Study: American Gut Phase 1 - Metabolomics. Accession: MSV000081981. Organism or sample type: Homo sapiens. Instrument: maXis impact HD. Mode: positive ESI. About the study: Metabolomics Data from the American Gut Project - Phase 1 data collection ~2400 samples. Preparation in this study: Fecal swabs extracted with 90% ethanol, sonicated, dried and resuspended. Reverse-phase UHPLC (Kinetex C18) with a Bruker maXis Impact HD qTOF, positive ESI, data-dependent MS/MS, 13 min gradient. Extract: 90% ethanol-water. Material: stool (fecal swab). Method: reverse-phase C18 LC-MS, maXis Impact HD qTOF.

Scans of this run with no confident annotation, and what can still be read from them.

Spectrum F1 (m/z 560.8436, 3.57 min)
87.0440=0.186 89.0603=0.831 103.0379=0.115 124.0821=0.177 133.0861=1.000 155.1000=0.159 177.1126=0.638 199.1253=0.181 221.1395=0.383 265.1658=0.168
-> Low-mass fragments fit 103.0379 C4H7O3+, 89.0603 C4H9O2+, 87.0440 C4H7O2+. Often a marker: 89.0603 (polyethylene glycol unit); isomers are possible.

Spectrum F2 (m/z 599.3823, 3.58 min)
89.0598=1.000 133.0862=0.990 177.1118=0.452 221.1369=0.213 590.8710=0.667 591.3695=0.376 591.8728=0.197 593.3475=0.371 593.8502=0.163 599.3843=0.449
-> Low-mass fragments fit 89.0598 C4H9O2+. Often a marker: 89.0598 (polyethylene glycol unit); isomers are possible.

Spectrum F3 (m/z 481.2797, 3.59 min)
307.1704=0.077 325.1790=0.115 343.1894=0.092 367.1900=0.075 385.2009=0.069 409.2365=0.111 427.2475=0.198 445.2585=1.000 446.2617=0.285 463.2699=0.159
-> Ion formula probably C26H41O8+. Confidence 0.64.
Peak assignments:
  m/z 463.2699 C26H39O7+ (H2O lost)
  m/z 445.2585 C26H37O6+ (2 H2O lost)
  m/z 427.2475 C26H35O5+ (3 H2O lost)
  m/z 409.2365 C26H33O4+ (H8O4 lost)
  m/z 385.2009 C23H29O5+ (C3H12O3 lost)
  m/z 367.1900 C23H27O4+ (C3H14O4 lost)

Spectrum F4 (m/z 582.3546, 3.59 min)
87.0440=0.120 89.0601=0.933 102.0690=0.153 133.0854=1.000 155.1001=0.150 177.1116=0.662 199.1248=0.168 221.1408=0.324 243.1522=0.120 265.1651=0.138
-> Low-mass fragments fit 89.0601 C4H9O2+, 87.0440 C4H7O2+. Often a marker: 89.0601 (polyethylene glycol unit); isomers are possible.

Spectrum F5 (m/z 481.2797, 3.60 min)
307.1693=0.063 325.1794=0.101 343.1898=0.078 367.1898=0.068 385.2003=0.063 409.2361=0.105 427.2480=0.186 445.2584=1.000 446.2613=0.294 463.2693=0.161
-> Ion formula probably C26H41O8+. Confidence 0.64.
Peak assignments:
  m/z 463.2693 C26H39O7+ (H2O lost)
  m/z 445.2584 C26H37O6+ (2 H2O lost)
  m/z 427.2480 C26H35O5+ (3 H2O lost)
  m/z 409.2361 C26H33O4+ (H8O4 lost)
  m/z 385.2003 C23H29O5+ (C3H12O3 lost)
  m/z 367.1898 C23H27O4+ (C3H14O4 lost)

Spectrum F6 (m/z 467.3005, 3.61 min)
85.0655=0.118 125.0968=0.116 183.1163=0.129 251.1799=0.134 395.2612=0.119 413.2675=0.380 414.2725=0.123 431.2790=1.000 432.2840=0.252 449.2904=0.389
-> Ion C26H43O7+, likely [M+H]+ of C26H42O7; structure open. Confidence 0.73.
Peak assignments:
  m/z 449.2904 C26H41O6+ (H2O lost)
  m/z 431.2790 C26H39O5+ (2 H2O lost)
  m/z 413.2675 C26H37O4+ (3 H2O lost)
  m/z 251.1799 C19H23+
  m/z 183.1163 C14H15+
  m/z 125.0968 C8H13O+
  m/z 85.0655 C5H9O+

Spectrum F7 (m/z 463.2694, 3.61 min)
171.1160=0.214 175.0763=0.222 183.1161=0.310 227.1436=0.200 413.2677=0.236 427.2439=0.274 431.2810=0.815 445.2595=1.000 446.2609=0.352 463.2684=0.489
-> Ion formula probably C26H39O7+.

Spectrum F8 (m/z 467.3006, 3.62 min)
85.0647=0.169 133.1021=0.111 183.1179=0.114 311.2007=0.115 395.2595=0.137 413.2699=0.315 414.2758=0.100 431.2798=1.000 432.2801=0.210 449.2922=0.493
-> Ion C26H43O7+, likely [M+H]+ of C26H42O7; structure open. Confidence 0.73.
Peak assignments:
  m/z 431.2798 C26H39O5+ (2 H2O lost)
  m/z 413.2699 C26H37O4+ (3 H2O lost)
  m/z 395.2595 C26H35O3+ (H8O4 lost)
  m/z 85.0647 C5H9O+

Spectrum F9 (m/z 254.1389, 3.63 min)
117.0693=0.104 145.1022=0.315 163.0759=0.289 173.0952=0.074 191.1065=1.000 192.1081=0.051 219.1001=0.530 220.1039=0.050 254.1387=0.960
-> Likely Ibuprofen carboxy acid, CC(Cc1ccc(C(C)C(=O)O)cc1)C(=O)O (C13H16O4, [M+NH4]+). Class: Phenylpropanoic acids. Confidence 0.90.
Peak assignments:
  m/z 254.1387 precursor
  m/z 219.1001 C13H15O3+ (H2O + NH3 lost)
  m/z 191.1065 C12H15O2+ (CH5NO2 lost)
  m/z 173.0952 C12H13O+ (CH7NO3 lost)
  m/z 163.0759 C10H11O2+ (C3H9NO2 lost)
  m/z 117.0693 C9H9+ (C4H11NO4 lost)
Ranked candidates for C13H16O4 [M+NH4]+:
  Ibuprofen carboxy acid, CC(Cc1ccc(C(C)C(=O)O)cc1)C(=O)O, p=90%
  not listed, p=10%

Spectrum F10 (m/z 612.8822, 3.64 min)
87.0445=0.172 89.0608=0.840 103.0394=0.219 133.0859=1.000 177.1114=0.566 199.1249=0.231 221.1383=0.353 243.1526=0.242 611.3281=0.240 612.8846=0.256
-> Low-mass fragments fit 103.0394 C4H7O3+, 87.0445 C4H7O2+.

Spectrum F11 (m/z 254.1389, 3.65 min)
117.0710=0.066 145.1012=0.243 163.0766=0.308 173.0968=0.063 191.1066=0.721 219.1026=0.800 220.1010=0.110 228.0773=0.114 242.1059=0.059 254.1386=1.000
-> Ion formula probably C13H20NO4+. This scan alone may not settle the call.

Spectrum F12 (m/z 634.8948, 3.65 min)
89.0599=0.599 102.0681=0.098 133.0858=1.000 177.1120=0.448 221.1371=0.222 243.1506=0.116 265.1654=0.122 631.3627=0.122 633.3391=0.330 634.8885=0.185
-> Low-mass fragments fit 89.0599 C4H9O2+. Often a marker: 89.0599 (polyethylene glycol unit); isomers are possible.

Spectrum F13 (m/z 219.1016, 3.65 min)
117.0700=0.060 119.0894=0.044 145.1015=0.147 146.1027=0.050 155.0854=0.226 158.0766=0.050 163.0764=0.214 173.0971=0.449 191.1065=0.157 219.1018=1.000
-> Composition C13H15O3+; not identified further. This scan alone may not settle the call.

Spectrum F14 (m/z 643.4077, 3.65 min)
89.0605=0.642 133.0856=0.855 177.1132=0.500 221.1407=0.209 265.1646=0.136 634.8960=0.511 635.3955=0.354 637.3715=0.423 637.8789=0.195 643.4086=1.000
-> Ion formula probably C34H59O11+. This scan alone may not settle the call.

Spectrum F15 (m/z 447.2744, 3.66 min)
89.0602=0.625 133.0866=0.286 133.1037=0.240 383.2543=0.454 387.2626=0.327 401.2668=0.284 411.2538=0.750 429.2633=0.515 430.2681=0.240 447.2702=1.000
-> Composition C26H39O6+; not identified further.

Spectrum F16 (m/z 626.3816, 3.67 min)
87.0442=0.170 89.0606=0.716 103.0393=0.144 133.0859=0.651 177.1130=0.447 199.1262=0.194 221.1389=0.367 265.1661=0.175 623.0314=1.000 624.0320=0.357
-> Low-mass fragments fit 103.0393 C4H7O3+, 87.0442 C4H7O2+.

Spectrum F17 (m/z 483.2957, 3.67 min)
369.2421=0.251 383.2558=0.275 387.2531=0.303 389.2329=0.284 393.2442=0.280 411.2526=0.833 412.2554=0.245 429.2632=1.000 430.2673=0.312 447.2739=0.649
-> Ion C26H43O8+, likely [M+H]+ of C26H42O8; structure open. Confidence 0.84.
Peak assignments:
  m/z 447.2739 C26H39O6+ (2 H2O lost)
  m/z 429.2632 C26H37O5+ (3 H2O lost)
  m/z 411.2526 C26H35O4+ (H8O4 lost)
  m/z 389.2329 C23H33O5+ (C3H10O3 lost)
  m/z 387.2531 C24H35O4+ (C2H8O4 lost)
  m/z 383.2558 C25H35O3+ (CH8O5 lost)
  m/z 369.2421 C24H33O3+ (C2H10O5 lost)

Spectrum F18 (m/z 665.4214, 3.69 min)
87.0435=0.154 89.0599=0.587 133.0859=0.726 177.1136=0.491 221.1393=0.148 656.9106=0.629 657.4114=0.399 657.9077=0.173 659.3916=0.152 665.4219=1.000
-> Ion formula probably C32H66KO11+. This scan alone may not settle the call.

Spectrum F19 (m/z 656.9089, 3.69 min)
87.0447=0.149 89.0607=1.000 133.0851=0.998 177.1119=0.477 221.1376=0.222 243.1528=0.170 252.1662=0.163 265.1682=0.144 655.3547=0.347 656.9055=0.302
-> Low-mass fragments fit 87.0447 C4H7O2+.

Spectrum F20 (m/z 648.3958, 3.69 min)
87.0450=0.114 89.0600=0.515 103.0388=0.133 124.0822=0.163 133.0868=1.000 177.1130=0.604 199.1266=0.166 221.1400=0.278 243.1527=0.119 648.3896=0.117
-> Ion formula probably C32H58NO12+. This scan alone may not settle the call.

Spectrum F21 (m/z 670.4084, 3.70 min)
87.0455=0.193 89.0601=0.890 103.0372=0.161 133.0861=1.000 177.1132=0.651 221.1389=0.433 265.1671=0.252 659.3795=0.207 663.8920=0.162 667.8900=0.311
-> Low-mass fragments fit 89.0601 C4H9O2+. Often a marker: 89.0601 (polyethylene glycol unit); isomers are possible.

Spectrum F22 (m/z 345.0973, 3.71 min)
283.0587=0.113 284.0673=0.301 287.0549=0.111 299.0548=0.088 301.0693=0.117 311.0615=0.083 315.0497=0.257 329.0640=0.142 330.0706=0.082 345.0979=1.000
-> Ion C18H17O7+, likely [M+H]+ of C18H16O7; structure open. Class: Flavonoids. Confidence 0.84.
Peak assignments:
  m/z 345.0979 precursor
  m/z 329.0640 C17H13O7+ (CH4 lost)
  m/z 315.0497 C16H11O7+ (C2H6 lost)
  m/z 301.0693 C16H13O6+ (C2H4O lost)
  m/z 299.0548 C16H11O6+ (C2H6O lost)
  m/z 287.0549 C15H11O6+ (C3H6O lost)
  m/z 284.0673 C16H12O5+•
  m/z 283.0587 C16H11O5+ (C2H6O2 lost)
Ranked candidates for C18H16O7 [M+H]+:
  Cirsilineol, COc1cc(-c2cc(=O)c3c(O)c(OC)c(OC)cc3o2)ccc1O, p=11%
  COc1cc(-c2cc(=O)c3c(O)c(OC)ccc3o2)cc(O)c1OC, p=3%
  not listed, p=86%

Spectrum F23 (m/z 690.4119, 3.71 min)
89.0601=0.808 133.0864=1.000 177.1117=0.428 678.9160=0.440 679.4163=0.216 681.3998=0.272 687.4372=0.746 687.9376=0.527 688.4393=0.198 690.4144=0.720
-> Low-mass fragments fit 89.0601 C4H9O2+. Often a marker: 89.0601 (polyethylene glycol unit); isomers are possible.

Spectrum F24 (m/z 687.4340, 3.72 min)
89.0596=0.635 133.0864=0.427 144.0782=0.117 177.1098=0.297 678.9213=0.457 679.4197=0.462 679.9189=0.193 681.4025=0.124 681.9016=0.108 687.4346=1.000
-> Low-mass fragments fit 89.0596 C4H9O2+. Often a marker: 89.0596 (polyethylene glycol unit); isomers are possible.

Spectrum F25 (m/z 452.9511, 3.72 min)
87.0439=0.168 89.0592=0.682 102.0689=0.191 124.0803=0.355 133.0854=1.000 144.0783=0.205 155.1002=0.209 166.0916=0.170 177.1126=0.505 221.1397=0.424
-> Candidate ion formulas, none certain: C12H17BrCl2KN4O3+ (54% of fragment height). Low-mass fragments fit 89.0592 C4H9O2+, 87.0439 C4H7O2+. Often a marker: 89.0592 (polyethylene glycol unit); isomers are possible.

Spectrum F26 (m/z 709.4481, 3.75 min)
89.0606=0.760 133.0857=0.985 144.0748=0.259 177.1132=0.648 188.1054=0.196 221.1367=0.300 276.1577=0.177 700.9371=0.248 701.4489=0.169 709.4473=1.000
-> Ion formula probably C34H65N2O13+. This ion alone may not settle the call.

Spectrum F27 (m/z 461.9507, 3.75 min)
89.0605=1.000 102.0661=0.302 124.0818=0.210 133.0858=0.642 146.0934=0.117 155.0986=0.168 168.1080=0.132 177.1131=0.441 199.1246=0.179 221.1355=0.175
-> Low-mass fragments fit 89.0605 C4H9O2+. Often a marker: 89.0605 (polyethylene glycol unit); isomers are possible.

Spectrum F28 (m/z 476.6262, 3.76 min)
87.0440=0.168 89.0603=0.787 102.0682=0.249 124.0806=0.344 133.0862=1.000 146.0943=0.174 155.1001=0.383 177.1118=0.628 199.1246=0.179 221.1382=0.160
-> Low-mass fragments fit 89.0603 C4H9O2+, 87.0440 C4H7O2+. Often a marker: 89.0603 (polyethylene glycol unit); isomers are possible.

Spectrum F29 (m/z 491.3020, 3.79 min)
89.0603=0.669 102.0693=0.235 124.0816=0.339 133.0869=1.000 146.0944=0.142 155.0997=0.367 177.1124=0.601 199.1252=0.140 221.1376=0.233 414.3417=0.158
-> Ion formula probably C28H43O7+. This ion alone may not settle the call.

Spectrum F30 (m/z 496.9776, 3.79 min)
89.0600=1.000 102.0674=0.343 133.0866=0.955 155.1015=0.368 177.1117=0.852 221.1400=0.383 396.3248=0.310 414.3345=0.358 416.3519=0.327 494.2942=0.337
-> Low-mass fragments fit 89.0600 C4H9O2+. Often a marker: 89.0600 (polyethylene glycol unit); isomers are possible.

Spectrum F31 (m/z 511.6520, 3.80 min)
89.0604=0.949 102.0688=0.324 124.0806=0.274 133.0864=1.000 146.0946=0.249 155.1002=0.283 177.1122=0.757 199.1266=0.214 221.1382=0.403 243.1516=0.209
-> Low-mass fragments fit 89.0604 C4H9O2+. Often a marker: 89.0604 (polyethylene glycol unit); isomers are possible.

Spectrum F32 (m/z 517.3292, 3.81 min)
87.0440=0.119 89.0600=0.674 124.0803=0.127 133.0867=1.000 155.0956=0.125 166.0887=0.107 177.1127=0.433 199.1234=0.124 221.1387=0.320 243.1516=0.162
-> Low-mass fragments fit 89.0600 C4H9O2+, 87.0440 C4H7O2+. Often a marker: 89.0600 (polyethylene glycol unit); isomers are possible.

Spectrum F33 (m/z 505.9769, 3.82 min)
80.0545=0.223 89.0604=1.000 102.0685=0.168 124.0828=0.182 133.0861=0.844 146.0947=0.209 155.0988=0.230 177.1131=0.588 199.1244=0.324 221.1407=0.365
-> Low-mass fragments fit 89.0604 C4H9O2+. Often a marker: 89.0604 (polyethylene glycol unit); isomers are possible.

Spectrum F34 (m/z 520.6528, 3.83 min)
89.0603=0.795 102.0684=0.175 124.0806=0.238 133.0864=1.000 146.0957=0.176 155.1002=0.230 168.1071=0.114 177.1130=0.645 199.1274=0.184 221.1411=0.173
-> Low-mass fragments fit 146.0957 C10H12N+, 89.0603 C4H9O2+. Often a marker: 89.0603 (polyethylene glycol unit); isomers are possible.
